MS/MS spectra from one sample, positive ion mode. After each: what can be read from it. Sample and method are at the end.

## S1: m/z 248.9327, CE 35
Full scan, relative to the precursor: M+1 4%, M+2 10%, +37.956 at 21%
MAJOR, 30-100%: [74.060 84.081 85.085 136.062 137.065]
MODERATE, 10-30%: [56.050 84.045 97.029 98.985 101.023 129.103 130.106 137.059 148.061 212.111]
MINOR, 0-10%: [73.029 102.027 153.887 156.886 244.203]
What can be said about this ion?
No confident match or formula. Observed at 374 s.

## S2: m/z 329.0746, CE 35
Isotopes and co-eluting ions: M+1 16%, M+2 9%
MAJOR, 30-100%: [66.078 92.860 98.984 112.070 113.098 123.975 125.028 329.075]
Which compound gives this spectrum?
Composition C11H18KN2O7+; not identified further. This ion alone may not settle the call. Much of the strong signal is not assigned to this ion. Observed at 372 s.

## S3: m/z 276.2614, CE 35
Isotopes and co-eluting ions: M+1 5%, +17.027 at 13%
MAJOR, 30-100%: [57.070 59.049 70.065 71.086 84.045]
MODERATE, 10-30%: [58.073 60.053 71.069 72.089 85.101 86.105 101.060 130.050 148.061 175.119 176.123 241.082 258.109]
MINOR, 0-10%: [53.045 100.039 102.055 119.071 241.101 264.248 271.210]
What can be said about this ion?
Fragments with one fitting formula: 71.086 C5H11+, 70.065 C4H8N+, 59.049 C3H7O+, 57.070 C4H9+. Often a marker: 70.065 (proline immonium); isomers are possible. Observed at 372 s.

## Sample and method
Organism: Vibrio cholerae
Mass spectrometer: Thermo Fusion Orbitrap
Method: hilic pos
Material: bacterial cells
Genotype: wild type
Strain: N16961 background
This injection: sample source: Bacterial origin
Study: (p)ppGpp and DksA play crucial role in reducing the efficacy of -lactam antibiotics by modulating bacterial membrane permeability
